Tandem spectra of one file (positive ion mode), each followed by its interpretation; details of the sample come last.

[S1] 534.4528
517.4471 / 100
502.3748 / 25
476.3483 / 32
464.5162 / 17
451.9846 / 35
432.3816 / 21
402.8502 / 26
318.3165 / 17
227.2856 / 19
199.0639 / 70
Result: Best ion formula, uncertain: C33H60NO4+. This scan alone may not settle the call. RT 919 s.

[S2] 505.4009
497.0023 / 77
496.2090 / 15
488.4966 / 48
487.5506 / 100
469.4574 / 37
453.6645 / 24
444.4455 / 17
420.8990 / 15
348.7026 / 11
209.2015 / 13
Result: Best ion formula, uncertain: C30H53N2O4+. This scan alone may not settle the call. Much of the strong signal is not assigned to this ion. RT 920 s.

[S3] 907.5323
665.6520 / 3
647.5745 / 100 (C43H76NaO2+)
625.5303 / 11 (C36H75NaO4P+)
283.0065 / 25
Result: Likely formula C47H81O13P ([M+Na]+, ion C47H81NaO13P+). Class: Glycerophospholipids. This scan alone may not settle the call. (p = 0.91). RT 920 s.

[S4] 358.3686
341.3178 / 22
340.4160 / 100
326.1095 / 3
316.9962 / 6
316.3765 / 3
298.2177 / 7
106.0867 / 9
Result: Best ion formula, uncertain: C22H48NO2+. RT 922 s.

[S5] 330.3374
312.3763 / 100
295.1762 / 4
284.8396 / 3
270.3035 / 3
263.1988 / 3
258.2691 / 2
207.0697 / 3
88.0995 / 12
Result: Best ion formula, uncertain: C20H44NO2+. Much of the strong signal is not assigned to this ion. RT 925 s.

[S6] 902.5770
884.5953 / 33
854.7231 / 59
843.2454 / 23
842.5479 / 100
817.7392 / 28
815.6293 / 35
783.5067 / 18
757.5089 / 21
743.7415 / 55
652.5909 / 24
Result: Best ion formula, uncertain: C47H85NO13P+. This scan alone may not settle the call. Much of the strong signal is not assigned to this ion. RT 927 s.

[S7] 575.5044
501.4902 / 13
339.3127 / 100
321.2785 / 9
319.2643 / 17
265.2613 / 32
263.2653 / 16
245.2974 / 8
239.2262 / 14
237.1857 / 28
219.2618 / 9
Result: Best ion formula, uncertain: C37H67O4+. This scan alone may not settle the call. Much of the strong signal is not assigned to this ion. RT 927 s.

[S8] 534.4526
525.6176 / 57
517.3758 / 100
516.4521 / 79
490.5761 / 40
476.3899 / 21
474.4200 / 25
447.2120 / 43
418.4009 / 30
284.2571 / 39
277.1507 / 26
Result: Composition C33H60NO4+; not identified further. This scan alone may not settle the call. Much of the strong signal is not assigned to this ion. RT 928 s.

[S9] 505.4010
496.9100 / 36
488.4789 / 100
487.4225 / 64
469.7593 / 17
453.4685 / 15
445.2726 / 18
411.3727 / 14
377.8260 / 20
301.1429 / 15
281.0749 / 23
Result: Best ion formula, uncertain: C30H53N2O4+. This scan alone may not settle the call. Much of the strong signal is not assigned to this ion. RT 929 s.

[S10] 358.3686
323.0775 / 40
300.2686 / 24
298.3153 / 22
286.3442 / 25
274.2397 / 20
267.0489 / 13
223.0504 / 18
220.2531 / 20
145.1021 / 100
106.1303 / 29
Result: Best ion formula, uncertain: C22H48NO2+. Much of the strong signal is not assigned to this ion. RT 932 s.

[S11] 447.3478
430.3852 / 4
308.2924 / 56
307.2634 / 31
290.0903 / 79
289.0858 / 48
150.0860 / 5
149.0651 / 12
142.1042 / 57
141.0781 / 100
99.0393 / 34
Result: Composition C28H47O4+; not identified further. This scan alone may not settle the call. Much of the strong signal is not assigned to this ion. RT 933 s.

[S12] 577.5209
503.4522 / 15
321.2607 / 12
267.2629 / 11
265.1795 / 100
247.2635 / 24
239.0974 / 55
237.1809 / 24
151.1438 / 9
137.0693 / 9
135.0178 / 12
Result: Composition C37H69O4+; not identified further. This scan alone may not settle the call. Much of the strong signal is not assigned to this ion. RT 933 s.

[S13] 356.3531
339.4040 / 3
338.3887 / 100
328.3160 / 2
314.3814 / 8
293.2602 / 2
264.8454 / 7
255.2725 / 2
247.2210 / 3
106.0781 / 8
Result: Composition C22H46NO2+; not identified further. This scan alone may not settle the call. Much of the strong signal is not assigned to this ion. RT 934 s.

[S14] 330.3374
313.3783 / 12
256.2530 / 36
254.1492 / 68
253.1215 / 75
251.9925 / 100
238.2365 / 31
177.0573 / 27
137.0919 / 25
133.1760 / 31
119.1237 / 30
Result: Best ion formula, uncertain: C20H44NO2+. This scan alone may not settle the call. Much of the strong signal is not assigned to this ion. RT 935 s.

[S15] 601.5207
601.5208 / 100 (precursor)
265.2528 / 18 (C18H33O+)
149.1329 / 17 (C11H17+)
135.1171 / 33 (C10H15+)
123.1172 / 29 (C9H15+)
121.1013 / 38 (C9H13+)
109.1014 / 42 (C8H13+)
97.1014 / 32 (C7H13+)
95.0857 / 79 (C7H11+)
93.0701 / 22 (C7H9+)
Result: Likely formula C39H70O5 ([M+H-H2O]+, ion C39H69O4+). (p = 0.83). RT 938 s.

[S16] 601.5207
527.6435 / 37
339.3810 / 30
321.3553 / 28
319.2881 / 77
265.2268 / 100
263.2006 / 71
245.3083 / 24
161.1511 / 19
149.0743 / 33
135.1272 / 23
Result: Best ion formula, uncertain: C39H69O4+. This scan alone may not settle the call. Much of the strong signal is not assigned to this ion. RT 938 s.

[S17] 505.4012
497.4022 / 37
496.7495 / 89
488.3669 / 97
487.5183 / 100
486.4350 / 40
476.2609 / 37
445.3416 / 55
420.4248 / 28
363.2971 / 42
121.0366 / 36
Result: Best ion formula, uncertain: C30H53N2O4+. This scan alone may not settle the call. Much of the strong signal is not assigned to this ion. RT 939 s.

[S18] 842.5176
599.5024 / 4
577.5201 / 26 (C37H69O4+)
266.0041 / 100 (C5H10NNaO8P+)
237.2218 / 3
168.0270 / 26 (C5H7NNaO4+)
135.1173 / 2
120.9662 / 10
109.1014 / 2
95.0858 / 3
Result: Best ion formula, uncertain: C42H78NNaO12P+. (p = 0.57). RT 941 s.

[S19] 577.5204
577.5197 / 100 (precursor)
237.2221 / 14 (C16H29O+)
137.1326 / 7 (C10H17+)
135.1171 / 18 (C10H15+)
123.1171 / 14 (C9H15+)
121.1015 / 15 (C9H13+)
111.1169 / 12 (C8H15+)
109.1014 / 21 (C8H13+)
97.1014 / 25 (C7H13+)
95.0856 / 34 (C7H11+)
Result: Likely formula C37H70O5 ([M+H-H2O]+, ion C37H69O4+). Class: Glycerolipids. (p = 0.92). RT 943 s.

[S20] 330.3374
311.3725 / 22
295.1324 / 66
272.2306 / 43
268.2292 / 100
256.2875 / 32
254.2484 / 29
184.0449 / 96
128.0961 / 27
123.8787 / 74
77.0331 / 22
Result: Best ion formula, uncertain: C20H44NO2+. This scan alone may not settle the call. Much of the strong signal is not assigned to this ion. RT 945 s.

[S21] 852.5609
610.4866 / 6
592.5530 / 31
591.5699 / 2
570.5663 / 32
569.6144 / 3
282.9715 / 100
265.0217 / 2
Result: Best ion formula, uncertain: C43H83NO13P+. This scan alone may not settle the call. RT 947 s.

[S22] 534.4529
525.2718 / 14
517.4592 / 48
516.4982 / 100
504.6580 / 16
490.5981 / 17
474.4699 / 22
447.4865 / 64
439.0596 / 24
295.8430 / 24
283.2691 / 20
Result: Best ion formula, uncertain: C33H60NO4+. This scan alone may not settle the call. Much of the strong signal is not assigned to this ion. RT 947 s.

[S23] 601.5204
601.5210 / 100 (precursor)
149.1333 / 20 (C11H17+)
135.1172 / 31 (C10H15+)
123.1170 / 20 (C9H15+)
121.1013 / 28 (C9H13+)
109.1014 / 51 (C8H13+)
107.0858 / 19 (C8H11+)
97.1014 / 40 (C7H13+)
95.0857 / 99 (C7H11+)
93.0701 / 19 (C7H9+)
Result: Likely formula C39H70O5 ([M+H-H2O]+, ion C39H69O4+). (p = 0.83). RT 948 s.

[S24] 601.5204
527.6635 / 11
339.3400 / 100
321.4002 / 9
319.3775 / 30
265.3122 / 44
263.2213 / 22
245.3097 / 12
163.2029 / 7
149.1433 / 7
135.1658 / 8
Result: Best ion formula, uncertain: C39H69O4+. This scan alone may not settle the call. Much of the strong signal is not assigned to this ion. RT 948 s.

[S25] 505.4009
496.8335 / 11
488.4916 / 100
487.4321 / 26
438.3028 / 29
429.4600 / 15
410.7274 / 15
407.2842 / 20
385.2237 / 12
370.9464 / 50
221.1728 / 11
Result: Best ion formula, uncertain: C30H53N2O4+. This scan alone may not settle the call. Much of the strong signal is not assigned to this ion. RT 949 s.

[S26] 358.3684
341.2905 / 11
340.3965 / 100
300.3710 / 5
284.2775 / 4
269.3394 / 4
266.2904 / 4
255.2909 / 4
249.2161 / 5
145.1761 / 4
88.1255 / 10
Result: Best ion formula, uncertain: C22H48NO2+. This scan alone may not settle the call. Much of the strong signal is not assigned to this ion. RT 952 s.

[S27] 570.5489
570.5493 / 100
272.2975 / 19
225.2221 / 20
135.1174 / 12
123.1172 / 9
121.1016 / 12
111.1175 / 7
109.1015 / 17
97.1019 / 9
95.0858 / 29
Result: Small ions: 135.1174 C10H15+, 123.1172 C9H15+, 121.1016 C9H13+, 111.1175 C8H15+, 109.1015 C8H13+, 95.0858 C7H11+. No confident formula. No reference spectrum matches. RT 954 s.

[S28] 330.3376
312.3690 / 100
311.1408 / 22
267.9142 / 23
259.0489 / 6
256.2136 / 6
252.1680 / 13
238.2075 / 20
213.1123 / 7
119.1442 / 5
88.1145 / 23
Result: Best ion formula, uncertain: C20H44NO2+. This scan alone may not settle the call. Much of the strong signal is not assigned to this ion. RT 955 s.

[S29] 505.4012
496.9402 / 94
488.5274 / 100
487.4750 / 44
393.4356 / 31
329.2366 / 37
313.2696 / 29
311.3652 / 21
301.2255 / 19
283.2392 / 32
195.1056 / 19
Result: Best ion formula, uncertain: C30H53N2O4+. This scan alone may not settle the call. Much of the strong signal is not assigned to this ion. RT 959 s.

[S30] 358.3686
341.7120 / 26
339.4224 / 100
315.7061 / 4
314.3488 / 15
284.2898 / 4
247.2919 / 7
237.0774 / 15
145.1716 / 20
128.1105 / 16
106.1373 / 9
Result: Best ion formula, uncertain: C22H48NO2+. This scan alone may not settle the call. RT 962 s.

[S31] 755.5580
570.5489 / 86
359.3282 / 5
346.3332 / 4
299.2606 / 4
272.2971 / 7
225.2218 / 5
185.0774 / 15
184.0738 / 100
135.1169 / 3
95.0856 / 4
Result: Ranked ion formulas (unconfirmed): C45H75N2O7+, score 0.23. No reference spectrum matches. RT 962 s.

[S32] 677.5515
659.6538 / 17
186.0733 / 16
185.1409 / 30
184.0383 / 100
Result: Best ion formula, uncertain: C45H73O4+. This scan alone may not settle the call. Much of the strong signal is not assigned to this ion. RT 969 s.

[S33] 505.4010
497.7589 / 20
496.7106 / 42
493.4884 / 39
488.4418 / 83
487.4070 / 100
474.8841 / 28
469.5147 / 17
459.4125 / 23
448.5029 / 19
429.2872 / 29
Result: Best ion formula, uncertain: C30H53N2O4+. This scan alone may not settle the call. Much of the strong signal is not assigned to this ion. RT 969 s.

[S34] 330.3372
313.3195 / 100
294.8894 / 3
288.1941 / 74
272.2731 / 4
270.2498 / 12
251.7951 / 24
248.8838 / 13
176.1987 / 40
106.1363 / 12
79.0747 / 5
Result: Best ion formula, uncertain: C20H44NO2+. Much of the strong signal is not assigned to this ion. RT 973 s.

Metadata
Source: Homo sapiens
MS platform: LTQ Orbitrap Velos
This injection: strain: HEK293T; treatment: empty vector control (PLVX); time: 48 h; material: cells
Dataset: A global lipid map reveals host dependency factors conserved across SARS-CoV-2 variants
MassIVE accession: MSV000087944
